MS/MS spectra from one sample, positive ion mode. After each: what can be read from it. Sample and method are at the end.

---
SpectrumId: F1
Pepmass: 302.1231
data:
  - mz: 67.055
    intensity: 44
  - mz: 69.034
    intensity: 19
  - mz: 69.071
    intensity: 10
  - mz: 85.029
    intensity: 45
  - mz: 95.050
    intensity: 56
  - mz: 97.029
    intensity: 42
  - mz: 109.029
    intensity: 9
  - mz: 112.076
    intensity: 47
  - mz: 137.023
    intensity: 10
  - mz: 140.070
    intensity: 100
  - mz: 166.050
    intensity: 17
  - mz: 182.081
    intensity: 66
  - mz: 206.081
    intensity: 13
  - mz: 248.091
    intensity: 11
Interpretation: Likely formula C13H19NO7 ([M+H]+, ion C13H20NO7+). Confidence 0.86. Collision energy 27.5.
Fragment ions: 67.055 = C5H7+; 69.034 = C4H5O+; 69.071 = C5H9+; 85.029 = C4H5O2+; 95.050 = C6H7O+; 97.029 = C5H5O2+; 109.029 = C6H5O2+ (C7H15NO5 lost); 112.076 = C6H10NO+ (C7H10O6 lost); 137.023 = C7H5O3+ (C6H15NO4 lost); 140.070 = C7H10NO2+ (C6H10O5 lost); 166.050 = C8H8NO3+ (C5H12O4 lost); 182.081 = C9H12NO3+ (C4H8O4 lost); 206.081 = C11H12NO3+ (C2H8O4 lost); 248.091 = C13H14NO4+ (3 H2O lost)
Candidates for C13H19NO7 [M+H]+, with the chance of each: 39% CCC1=C(C)C(=O)N(C2OC(CO)C(O)C(O)C2O)C1=O; 61% none of these

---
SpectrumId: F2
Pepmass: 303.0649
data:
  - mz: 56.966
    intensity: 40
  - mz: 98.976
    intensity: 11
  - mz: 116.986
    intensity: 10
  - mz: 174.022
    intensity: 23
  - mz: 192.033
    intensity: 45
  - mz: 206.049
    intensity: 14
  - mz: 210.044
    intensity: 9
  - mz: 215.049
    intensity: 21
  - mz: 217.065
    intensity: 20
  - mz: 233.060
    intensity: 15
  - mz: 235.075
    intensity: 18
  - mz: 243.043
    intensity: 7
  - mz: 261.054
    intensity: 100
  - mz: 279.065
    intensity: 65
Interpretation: Reads as calcium adduct ion (CaC13H15N2O4+). Confidence 0.72. Collision energy 27.5.

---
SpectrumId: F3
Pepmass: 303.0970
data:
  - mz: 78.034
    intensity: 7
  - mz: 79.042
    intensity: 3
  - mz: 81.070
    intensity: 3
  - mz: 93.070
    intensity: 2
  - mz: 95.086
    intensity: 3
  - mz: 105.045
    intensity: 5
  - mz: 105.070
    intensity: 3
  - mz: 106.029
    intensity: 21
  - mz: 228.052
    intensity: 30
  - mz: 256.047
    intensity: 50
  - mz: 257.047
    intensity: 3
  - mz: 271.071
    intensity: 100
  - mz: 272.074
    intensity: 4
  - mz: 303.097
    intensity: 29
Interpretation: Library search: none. Tentative formulas, best first: C15H15N2O5+ 0.78. The first would be C15H14N2O5 as [M+H]+. Assuming C15H15N2O5+: assigned ions: 271.071 C14H11N2O4+, 106.029 C6H4NO+, 105.045 C6H5N2+, 78.034 C5H4N+. Neutral losses: CH4O to 271.071. Collision energy 27.5.

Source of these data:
Study organism: Aconitum carmichaelii
Mass spectrometer: Q Exactive
Project: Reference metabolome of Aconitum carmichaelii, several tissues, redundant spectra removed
